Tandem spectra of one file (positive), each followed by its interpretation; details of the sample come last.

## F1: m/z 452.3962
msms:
  71.0864: 2
  89.0604: 88
  133.0862: 48
  151.0974: 3
  177.1127: 3
  195.1233: 2
  239.1491: 100  # C10H23O6+
  297.9384: 2
  435.3679: 10  # C24H51O6+ (loss of NH3)
  452.3958: 4  # C24H54NO6+ (precursor)
Call: Likely CCCCCCCCCCCCCCOCCOCCOCCOCCOCCO or a close isomer (C24H50O6, [M+NH4]+). Elutes at 361 s.
Candidates for C24H50O6 [M+NH4]+, with the chance of each: CCCCCCCCCCCCCCOCCOCCOCCOCCOCCO: 0.75; something else: 0.25

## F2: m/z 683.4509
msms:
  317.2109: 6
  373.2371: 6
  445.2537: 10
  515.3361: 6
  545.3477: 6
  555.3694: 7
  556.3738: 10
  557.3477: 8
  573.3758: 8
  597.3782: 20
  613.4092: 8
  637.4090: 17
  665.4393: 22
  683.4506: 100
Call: Mass differences fit H2O to 665.4393, C2H6O to 637.4090. Elutes at 364 s.

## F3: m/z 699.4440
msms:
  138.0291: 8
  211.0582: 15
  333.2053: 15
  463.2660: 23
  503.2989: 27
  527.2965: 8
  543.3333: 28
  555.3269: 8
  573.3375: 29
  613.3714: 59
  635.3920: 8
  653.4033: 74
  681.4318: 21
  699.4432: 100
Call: Ranked ion formulas (unconfirmed): C39H64NaO9+ (score 0.65, explains 94%); C37H59N6O7+ (score 0.12, explains 97%). If right, neutral C39H64O9, [M+Na]+. Assuming C39H64NaO9+: assigned ions: 681.4318 C39H62NaO8+, 653.4033 C37H58NaO8+, 573.3375 C31H50NaO8+, 555.3269 C31H48NaO7+, 527.2965 C29H44NaO7+, 463.2660 C24H40NaO7+, 211.0582 C8H12NaO5+. Mass differences fit H2O to 681.4318, C2H6O to 653.4033. Elutes at 366 s.

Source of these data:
Organism: Persicaria chinensis
Mass spectrometer: Q Exactive
Extract: ethyl acetate (100%)
Method: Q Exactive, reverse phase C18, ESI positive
Material: leaves
Title: sdiv ecometabolomics toydataset
